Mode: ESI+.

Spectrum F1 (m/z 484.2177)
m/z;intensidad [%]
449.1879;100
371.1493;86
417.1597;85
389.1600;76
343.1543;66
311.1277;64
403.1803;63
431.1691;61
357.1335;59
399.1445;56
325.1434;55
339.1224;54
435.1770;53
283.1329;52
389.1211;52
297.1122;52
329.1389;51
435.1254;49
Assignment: The ion is C23H34NO10+. tR 368 s.

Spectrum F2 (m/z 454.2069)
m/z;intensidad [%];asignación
419.1730;100;
359.1497;66;C20H23O6+ (loss of C2H9NO3)
387.1458;61;C21H23O7+ (loss of CH9NO2)
437.1885;60;
405.1561;60;C21H25O8+ (loss of CH7NO)
373.1652;56;C21H25O6+ (loss of CH7NO3)
313.1438;47;C19H21O4+
341.1389;47;C20H21O5+
401.1574;45;
299.1282;41;
327.1228;40;C19H19O5+
391.1766;39;C21H27O7+ (loss of CH5NO2)
359.1120;37;
377.1637;34;
405.1169;33;
331.1545;32;C19H23O5+
345.1340;31;C19H21O6+
313.1073;31;
Assignment: Ion C22H32NO9+, likely [M+NH4]+ of C22H28O9; structure open. (p = 0.98). tR 369 s.

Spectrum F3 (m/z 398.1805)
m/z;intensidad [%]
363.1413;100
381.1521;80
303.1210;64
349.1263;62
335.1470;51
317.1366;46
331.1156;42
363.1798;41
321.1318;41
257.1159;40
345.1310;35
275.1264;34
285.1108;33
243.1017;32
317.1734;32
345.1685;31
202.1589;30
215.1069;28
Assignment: The ion is C19H28NO8+. A better scan would help confirm this. tR 369 s.

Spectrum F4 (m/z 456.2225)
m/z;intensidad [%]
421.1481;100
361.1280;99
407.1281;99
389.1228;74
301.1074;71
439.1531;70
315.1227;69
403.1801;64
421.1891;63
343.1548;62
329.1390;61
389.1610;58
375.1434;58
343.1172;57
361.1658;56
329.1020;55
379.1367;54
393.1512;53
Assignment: Ion C22H34NO9+, likely [M+NH4]+ of C22H30O9; structure open. tR 371 s.

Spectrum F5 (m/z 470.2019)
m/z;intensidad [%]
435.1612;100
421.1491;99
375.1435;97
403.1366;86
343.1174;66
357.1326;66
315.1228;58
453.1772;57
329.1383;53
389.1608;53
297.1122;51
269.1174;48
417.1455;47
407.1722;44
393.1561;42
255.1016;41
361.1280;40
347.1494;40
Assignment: Ion C22H32NO10+, likely [M+NH4]+ of C22H28O10; structure open. tR 371 s.

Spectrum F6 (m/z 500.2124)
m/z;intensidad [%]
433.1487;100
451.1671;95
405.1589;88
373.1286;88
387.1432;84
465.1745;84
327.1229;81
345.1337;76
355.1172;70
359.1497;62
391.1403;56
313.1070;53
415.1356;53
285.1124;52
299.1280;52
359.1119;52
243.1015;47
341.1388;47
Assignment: The ion is C23H34NO11+. tR 372 s.

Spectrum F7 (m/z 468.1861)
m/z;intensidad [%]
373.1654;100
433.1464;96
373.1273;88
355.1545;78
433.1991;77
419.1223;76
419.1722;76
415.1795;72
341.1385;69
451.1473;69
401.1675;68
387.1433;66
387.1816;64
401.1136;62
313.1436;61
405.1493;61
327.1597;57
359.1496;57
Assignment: Ion formula probably C22H30NO10+. tR 373 s.

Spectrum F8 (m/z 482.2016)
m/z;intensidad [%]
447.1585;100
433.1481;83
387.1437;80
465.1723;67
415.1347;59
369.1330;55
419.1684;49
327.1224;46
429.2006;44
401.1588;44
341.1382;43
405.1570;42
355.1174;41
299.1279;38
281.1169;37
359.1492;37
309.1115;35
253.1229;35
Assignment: The ion is C23H32NO10+. tR 373 s.

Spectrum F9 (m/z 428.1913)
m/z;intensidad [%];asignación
393.1542;100;
333.1334;87;C18H21O6+ (loss of C2H9NO3)
379.1382;80;
361.1282;73;C19H21O7+ (loss of CH9NO2)
315.1229;63;C18H19O5+
365.1600;59;C19H25O7+ (loss of CH5NO2)
411.1642;58;
273.1124;55;
351.1444;52;C18H23O7+ (loss of C2H7NO2)
287.1281;50;C17H19O4+
347.1490;48;C19H23O6+ (loss of CH7NO3)
301.1075;46;C17H17O5+
319.1179;42;C17H19O6+
375.1429;42;
245.1170;40;
305.1387;39;C17H21O5+
227.1069;37;C15H15O2+
255.1018;36;
Assignment: Ion C20H30NO9+, likely [M+NH4]+ of C20H26O9; structure open. (p = 0.95). tR 373 s.

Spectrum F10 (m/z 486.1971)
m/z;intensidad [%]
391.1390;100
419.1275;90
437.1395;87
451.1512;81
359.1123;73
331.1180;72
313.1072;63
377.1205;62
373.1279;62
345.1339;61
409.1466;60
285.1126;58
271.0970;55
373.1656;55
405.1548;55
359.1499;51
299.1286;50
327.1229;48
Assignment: Ion formula probably C22H32NO11+. tR 374 s.

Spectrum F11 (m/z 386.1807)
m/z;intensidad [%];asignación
351.1436;100;
337.1277;85;
291.1228;80;C16H19O5+ (loss of C2H9NO3)
369.1534;68;
319.1177;61;C17H19O6+ (loss of CH9NO2)
323.1490;59;C17H23O6+ (loss of CH5NO2)
231.1017;51;
273.1123;46;C16H17O4+
305.1384;45;C17H21O5+ (loss of CH7NO3)
245.1172;45;C15H17O3+
309.1332;45;
263.1279;44;C15H19O4+
259.0968;40;C15H15O4+
333.1333;38;C18H21O6+ (loss of 2 H2O + NH3)
277.1073;32;C15H17O5+
203.1065;32;C13H15O2+
249.1118;30;
217.0863;27;
Assignment: Ion C18H28NO8+, likely [M+NH4]+ of C18H24O8; structure open. (p = 0.99). tR 374 s.

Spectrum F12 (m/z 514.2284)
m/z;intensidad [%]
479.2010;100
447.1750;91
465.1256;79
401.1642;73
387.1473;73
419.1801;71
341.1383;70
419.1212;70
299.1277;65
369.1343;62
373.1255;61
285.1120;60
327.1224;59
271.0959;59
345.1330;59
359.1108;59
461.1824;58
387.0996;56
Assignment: Ion formula probably C24H36NO11+. This ion alone may not settle the call. tR 374 s.

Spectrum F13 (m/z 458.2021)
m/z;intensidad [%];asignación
391.1385;100;
363.1439;96;C19H23O7+ (loss of C2H9NO3)
423.1651;86;C21H27O9+ (loss of H2O + NH3)
409.1508;83;C20H25O9+ (loss of CH7NO)
345.1334;72;C19H21O6+
331.1180;66;C18H19O6+
303.1231;65;
285.1126;61;
349.1282;56;C18H21O7+
317.1388;51;C18H21O5+
377.1602;50;C20H25O7+ (loss of CH7NO3)
405.1509;46;
373.1255;45;
313.1075;44;C18H17O5+
271.0969;43;
289.1074;43;
257.1175;42;
395.1748;40;
Assignment: Ion C21H32NO10+, likely [M+NH4]+ of C21H28O10; structure open. (p = 0.94). tR 375 s.

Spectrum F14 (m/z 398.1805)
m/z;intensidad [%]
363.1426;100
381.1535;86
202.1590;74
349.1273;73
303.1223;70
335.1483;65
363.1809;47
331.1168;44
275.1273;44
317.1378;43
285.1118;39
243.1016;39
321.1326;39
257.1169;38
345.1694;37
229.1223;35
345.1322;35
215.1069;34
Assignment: The ion is C19H28NO8+. A better scan would help confirm this. tR 375 s.

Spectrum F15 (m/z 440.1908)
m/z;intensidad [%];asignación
405.1543;100;
423.1624;87;
345.1334;84;C19H21O6+ (loss of C2H9NO3)
391.1386;80;
373.1282;62;C20H21O7+ (loss of CH9NO2)
377.1598;59;C20H25O7+ (loss of CH5NO2)
363.1440;58;C19H23O7+ (loss of C2H7NO2)
327.1226;53;
299.1280;53;C18H19O4+
285.1125;50;
405.1931;50;
359.1492;47;C20H23O6+ (loss of CH7NO3)
387.1809;46;
313.1071;45;C18H17O5+
317.1390;38;C18H21O5+
257.1173;38;C16H17O3+
313.1436;37;C19H21O4+
331.1180;36;C18H19O6+
Assignment: Ion C21H30NO9+, likely [M+NH4]+ of C21H26O9; structure open. (p = 0.98). tR 376 s.

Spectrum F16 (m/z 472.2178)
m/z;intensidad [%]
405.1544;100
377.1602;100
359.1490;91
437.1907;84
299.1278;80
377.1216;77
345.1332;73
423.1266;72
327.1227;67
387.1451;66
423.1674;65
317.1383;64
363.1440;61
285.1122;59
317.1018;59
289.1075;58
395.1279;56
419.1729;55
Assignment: Ion C22H34NO10+, likely [M+NH4]+ of C22H30O10; structure open. tR 377 s.

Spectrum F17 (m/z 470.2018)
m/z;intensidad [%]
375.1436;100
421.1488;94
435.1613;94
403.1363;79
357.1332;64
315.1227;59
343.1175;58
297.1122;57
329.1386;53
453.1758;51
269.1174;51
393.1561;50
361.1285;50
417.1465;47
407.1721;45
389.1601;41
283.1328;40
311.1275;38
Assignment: Ion C22H32NO10+, likely [M+NH4]+ of C22H28O10; structure open. tR 377 s.

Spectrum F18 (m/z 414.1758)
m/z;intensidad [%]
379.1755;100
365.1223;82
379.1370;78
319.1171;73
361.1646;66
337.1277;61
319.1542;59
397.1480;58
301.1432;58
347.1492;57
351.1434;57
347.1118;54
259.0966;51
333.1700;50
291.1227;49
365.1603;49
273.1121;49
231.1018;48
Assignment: The ion is C19H28NO9+. tR 377 s.

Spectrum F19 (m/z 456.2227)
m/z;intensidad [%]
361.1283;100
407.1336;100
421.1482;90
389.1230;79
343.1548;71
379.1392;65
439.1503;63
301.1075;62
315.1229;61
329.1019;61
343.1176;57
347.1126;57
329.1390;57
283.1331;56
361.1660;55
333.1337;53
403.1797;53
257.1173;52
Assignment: Ion C22H34NO9+, likely [M+NH4]+ of C22H30O9; structure open. tR 378 s.

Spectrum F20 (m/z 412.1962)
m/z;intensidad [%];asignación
377.1593;100;
395.1704;65;C20H27O8+ (loss of NH3)
317.1386;60;C18H21O5+ (loss of C2H9NO3)
363.1443;60;C19H23O7+ (loss of CH7NO)
331.1543;48;C19H23O5+ (loss of CH7NO3)
349.1653;46;C19H25O6+ (loss of CH5NO2)
345.1336;44;C19H21O6+ (loss of CH9NO2)
299.1281;43;C18H19O4+
359.1491;41;C20H23O6+ (loss of 2 H2O + NH3)
335.1492;35;C18H23O6+ (loss of C2H7NO2)
271.1330;33;C17H19O3+
257.1174;32;
289.1437;31;C17H21O4+
229.1222;28;C15H17O2+
285.1127;27;C17H17O4+
303.1227;24;C17H19O5+
215.1069;23;C14H15O2+
243.1376;22;
Assignment: Ion C20H30NO8+, likely [M+NH4]+ of C20H26O8; structure open. (p = 0.98). tR 378 s.

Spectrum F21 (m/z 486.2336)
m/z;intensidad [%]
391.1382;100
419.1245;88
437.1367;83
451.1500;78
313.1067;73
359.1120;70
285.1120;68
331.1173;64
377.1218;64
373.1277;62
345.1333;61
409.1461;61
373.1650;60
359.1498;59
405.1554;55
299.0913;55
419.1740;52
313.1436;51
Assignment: Probably not a sample metabolite as such: calcium adduct ion, CaC18H39N4O7Na+. (p = 0.67). tR 378 s.

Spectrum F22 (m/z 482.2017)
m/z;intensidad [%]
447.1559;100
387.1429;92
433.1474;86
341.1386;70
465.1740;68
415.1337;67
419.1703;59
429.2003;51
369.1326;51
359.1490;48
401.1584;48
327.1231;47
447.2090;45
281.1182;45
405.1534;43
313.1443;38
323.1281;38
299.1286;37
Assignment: The ion is C23H32NO10+. tR 379 s.

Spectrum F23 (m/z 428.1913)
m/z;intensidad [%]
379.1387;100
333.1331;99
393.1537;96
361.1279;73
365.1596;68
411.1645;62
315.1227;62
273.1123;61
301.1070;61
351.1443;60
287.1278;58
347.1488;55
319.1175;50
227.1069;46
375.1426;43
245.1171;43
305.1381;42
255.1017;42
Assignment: Ion C20H30NO9+, likely [M+NH4]+ of C20H26O9; structure open. tR 379 s.

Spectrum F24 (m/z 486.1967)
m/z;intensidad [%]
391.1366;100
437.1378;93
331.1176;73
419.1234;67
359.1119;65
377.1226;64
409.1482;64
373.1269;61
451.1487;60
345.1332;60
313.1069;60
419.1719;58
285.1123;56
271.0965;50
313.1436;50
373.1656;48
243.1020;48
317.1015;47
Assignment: Ion formula probably C22H32NO11+. tR 380 s.

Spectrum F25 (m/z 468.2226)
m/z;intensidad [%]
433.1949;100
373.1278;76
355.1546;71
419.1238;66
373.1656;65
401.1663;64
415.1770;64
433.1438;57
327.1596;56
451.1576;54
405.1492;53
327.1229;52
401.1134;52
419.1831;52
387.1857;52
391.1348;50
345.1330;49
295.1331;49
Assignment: Ion C23H34NO9+, likely [M+NH4]+ of C23H30O9; structure open. Some main peaks are unassigned, so the spectrum may be mixed. tR 380 s.

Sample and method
Source given for the study: environmental samples
Instrument: Q Exactive
Preparation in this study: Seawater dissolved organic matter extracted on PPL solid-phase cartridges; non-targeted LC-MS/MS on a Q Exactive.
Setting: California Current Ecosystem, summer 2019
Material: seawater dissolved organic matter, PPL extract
Extract: PPL solid-phase extraction
Data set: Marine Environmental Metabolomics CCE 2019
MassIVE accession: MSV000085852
